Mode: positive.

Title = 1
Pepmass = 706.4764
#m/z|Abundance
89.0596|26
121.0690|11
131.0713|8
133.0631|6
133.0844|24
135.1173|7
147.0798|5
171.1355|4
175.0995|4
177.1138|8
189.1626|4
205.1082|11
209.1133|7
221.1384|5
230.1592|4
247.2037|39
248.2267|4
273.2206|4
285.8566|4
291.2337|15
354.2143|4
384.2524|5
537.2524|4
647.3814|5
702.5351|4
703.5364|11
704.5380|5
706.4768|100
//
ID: Small ions: 135.1173 C10H15+, 89.0596 C4H9O2+. Often a marker: 89.0596 (polyethylene glycol unit); isomers are possible. Retention 411 s.

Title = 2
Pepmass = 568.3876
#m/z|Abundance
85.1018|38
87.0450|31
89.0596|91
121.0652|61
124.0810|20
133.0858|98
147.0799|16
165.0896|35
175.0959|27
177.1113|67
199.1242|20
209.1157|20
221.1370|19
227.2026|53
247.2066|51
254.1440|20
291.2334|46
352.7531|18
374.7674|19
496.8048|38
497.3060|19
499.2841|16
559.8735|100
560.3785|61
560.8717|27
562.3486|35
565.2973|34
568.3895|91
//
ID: Small ions: 121.0652 C8H9O+, 89.0596 C4H9O2+, 85.1018 C6H13+. Often a marker: 89.0596 (polyethylene glycol unit); isomers are possible. Retention 383 s.

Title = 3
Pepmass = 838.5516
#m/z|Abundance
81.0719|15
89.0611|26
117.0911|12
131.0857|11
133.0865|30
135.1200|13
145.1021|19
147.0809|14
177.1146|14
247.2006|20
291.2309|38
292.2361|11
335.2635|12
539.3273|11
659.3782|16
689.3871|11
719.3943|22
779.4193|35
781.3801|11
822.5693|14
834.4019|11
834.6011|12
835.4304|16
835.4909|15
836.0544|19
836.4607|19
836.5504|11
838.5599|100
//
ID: Small ions: 131.0857 C10H11+, 117.0911 C6H13O2+. Retention 405 s.

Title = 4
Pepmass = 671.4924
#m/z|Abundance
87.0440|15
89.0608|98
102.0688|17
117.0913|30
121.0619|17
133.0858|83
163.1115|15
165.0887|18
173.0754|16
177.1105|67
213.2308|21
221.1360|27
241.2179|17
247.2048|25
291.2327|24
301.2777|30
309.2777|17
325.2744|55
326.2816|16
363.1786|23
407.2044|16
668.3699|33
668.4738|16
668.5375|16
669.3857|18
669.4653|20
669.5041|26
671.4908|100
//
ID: Ion formula probably C34H71O12+. This scan alone may not settle the call. Retention 398 s.

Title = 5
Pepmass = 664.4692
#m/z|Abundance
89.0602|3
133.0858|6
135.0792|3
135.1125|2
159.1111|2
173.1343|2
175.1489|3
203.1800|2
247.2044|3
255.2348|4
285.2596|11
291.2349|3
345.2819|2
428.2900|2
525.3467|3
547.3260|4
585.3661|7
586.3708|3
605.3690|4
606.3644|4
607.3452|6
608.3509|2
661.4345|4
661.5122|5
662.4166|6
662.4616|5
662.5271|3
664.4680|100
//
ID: Small ions: 135.1125 C5H15N2O2+, 89.0602 C4H9O2+. Often a marker: 89.0602 (polyethylene glycol unit); isomers are possible. Retention 417 s.

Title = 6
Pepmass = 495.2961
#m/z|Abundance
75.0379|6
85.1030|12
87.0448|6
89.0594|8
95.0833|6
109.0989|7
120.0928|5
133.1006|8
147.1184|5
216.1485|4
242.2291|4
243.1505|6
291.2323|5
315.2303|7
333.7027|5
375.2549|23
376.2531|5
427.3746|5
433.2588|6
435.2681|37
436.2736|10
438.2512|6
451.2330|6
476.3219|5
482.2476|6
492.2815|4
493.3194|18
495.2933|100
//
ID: Ion formula probably C25H44NaO8+. This scan alone may not settle the call. Retention 406 s.

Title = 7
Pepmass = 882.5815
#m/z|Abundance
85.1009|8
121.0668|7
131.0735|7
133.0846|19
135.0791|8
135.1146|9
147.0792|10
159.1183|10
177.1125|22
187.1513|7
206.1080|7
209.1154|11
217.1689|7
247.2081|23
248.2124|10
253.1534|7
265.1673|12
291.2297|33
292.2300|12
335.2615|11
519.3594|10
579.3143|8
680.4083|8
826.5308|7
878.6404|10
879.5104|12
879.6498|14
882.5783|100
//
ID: Small ions: 85.1009 C6H13+. Retention 406 s.

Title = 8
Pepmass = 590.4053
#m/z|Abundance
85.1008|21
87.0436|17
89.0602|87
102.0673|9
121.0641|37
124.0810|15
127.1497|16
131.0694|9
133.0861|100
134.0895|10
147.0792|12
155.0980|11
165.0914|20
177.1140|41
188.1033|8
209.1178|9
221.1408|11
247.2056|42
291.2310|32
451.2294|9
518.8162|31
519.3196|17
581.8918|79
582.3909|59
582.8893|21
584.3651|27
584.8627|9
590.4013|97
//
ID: Small ions: 89.0602 C4H9O2+, 87.0436 C4H7O2+, 85.1008 C6H13+. Often a marker: 89.0602 (polyethylene glycol unit); isomers are possible. Retention 382 s.

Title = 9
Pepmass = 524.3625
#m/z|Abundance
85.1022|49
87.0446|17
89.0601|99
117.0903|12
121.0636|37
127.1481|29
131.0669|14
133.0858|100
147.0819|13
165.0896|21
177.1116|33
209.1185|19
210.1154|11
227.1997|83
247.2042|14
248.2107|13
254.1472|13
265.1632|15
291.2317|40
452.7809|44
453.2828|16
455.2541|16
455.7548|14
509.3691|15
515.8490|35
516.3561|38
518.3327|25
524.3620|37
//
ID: Small ions: 127.1481 C9H19+, 89.0601 C4H9O2+, 87.0446 C4H7O2+. Often a marker: 89.0601 (polyethylene glycol unit); isomers are possible. Retention 382 s.

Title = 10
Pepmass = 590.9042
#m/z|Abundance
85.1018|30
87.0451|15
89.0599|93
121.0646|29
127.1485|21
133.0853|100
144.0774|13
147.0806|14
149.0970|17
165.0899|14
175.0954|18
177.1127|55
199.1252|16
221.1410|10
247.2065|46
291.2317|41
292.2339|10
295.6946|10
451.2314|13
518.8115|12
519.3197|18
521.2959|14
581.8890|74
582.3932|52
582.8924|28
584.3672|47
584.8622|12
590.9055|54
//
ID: Small ions: 127.1485 C9H19+, 89.0599 C4H9O2+, 85.1018 C6H13+. Often a marker: 89.0599 (polyethylene glycol unit); isomers are possible. Retention 383 s.

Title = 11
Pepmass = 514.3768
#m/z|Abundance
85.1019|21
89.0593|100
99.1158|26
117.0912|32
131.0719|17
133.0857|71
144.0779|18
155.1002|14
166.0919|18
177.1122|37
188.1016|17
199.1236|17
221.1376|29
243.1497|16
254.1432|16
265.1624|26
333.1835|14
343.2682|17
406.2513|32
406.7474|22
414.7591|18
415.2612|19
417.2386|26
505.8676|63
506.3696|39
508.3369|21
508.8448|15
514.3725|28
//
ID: Small ions: 117.0912 C6H13O2+, 99.1158 C7H15+, 89.0593 C4H9O2+, 85.1019 C6H13+. Often a marker: 89.0593 (polyethylene glycol unit); isomers are possible. Retention 410 s.

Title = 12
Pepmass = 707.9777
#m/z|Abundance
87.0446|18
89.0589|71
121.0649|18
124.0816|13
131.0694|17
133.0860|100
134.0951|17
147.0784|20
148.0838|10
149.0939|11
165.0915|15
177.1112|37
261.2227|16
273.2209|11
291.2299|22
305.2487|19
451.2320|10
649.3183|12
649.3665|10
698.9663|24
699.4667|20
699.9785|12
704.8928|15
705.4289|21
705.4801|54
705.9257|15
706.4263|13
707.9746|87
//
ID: Small ions: 165.0915 C10H13O2+, 121.0649 C8H9O+, 89.0589 C4H9O2+, 87.0446 C4H7O2+. Often a marker: 89.0589 (polyethylene glycol unit); isomers are possible. Retention 389 s.

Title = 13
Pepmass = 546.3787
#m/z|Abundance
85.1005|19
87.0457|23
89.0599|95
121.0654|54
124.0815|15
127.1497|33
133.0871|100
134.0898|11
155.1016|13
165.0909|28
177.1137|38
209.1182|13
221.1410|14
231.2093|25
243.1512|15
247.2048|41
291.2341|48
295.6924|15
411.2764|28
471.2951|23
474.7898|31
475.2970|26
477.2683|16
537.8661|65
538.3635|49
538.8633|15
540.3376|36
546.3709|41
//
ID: Small ions: 121.0654 C8H9O+, 89.0599 C4H9O2+, 85.1005 C6H13+. Often a marker: 89.0599 (polyethylene glycol unit); isomers are possible. Retention 383 s.

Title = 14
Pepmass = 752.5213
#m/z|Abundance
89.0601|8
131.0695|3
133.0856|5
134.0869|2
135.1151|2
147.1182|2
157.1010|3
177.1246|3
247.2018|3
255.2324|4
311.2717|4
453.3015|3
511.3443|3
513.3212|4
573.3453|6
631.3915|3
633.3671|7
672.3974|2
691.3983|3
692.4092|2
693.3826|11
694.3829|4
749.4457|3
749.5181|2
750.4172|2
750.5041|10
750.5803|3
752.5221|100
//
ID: Ion formula probably C42H75NO8P+. Retention 416 s.

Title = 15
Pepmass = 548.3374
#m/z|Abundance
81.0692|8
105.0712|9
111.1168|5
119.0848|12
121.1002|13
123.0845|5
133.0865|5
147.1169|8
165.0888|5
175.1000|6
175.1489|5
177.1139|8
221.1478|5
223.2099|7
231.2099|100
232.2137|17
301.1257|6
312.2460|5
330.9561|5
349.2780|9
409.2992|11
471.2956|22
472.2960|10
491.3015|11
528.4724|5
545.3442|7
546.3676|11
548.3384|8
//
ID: Small ions: 147.1169 C11H15+, 121.1002 C9H13+, 119.0848 C9H11+, 111.1168 C8H15+, 81.0692 C6H9+. Retention 404 s.

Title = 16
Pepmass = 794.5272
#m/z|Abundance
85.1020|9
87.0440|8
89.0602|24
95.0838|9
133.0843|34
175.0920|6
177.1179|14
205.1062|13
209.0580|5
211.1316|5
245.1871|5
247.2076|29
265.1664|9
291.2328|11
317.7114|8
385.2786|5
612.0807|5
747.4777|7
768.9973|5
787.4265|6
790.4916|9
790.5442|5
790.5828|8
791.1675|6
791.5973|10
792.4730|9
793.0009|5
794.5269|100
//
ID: Small ions: 89.0602 C4H9O2+, 87.0440 C4H7O2+, 85.1020 C6H13+. Often a marker: 89.0602 (polyethylene glycol unit); isomers are possible. Retention 408 s.

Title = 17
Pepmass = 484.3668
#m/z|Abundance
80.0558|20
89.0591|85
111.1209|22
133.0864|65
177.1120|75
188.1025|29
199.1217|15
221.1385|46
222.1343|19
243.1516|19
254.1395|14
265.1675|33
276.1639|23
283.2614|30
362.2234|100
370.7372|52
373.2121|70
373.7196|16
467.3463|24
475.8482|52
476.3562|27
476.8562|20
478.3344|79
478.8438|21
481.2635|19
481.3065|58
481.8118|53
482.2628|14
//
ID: Small ions: 89.0591 C4H9O2+. Often a marker: 89.0591 (polyethylene glycol unit); isomers are possible. Retention 447 s.

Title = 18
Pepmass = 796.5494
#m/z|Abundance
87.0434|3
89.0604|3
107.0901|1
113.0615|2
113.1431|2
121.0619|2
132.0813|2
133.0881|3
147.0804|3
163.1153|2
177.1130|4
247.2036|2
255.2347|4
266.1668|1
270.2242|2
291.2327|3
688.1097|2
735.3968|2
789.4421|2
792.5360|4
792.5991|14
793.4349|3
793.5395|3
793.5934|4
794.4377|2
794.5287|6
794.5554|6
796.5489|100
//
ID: Small ions: 132.0813 C9H10N+, 89.0604 C4H9O2+, 87.0434 C4H7O2+. Often a marker: 89.0604 (polyethylene glycol unit); isomers are possible. Retention 414 s.

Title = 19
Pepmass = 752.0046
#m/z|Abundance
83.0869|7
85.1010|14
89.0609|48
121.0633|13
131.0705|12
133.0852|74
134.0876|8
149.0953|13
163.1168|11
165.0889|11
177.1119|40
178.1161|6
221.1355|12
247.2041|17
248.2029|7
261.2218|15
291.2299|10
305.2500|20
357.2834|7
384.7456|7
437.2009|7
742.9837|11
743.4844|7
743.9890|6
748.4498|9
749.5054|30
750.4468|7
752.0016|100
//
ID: Small ions: 131.0705 C6H11O3+, 85.1010 C6H13+. Retention 388 s.

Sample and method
Sample origin: Homo sapiens
Mass spectrometer: maXis
Study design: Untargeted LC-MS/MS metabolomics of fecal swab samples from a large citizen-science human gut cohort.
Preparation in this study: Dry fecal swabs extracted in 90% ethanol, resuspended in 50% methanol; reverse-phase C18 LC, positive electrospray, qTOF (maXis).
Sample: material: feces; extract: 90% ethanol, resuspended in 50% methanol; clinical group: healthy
Data set: AmericanGut3K dataset
Tags: Fecal
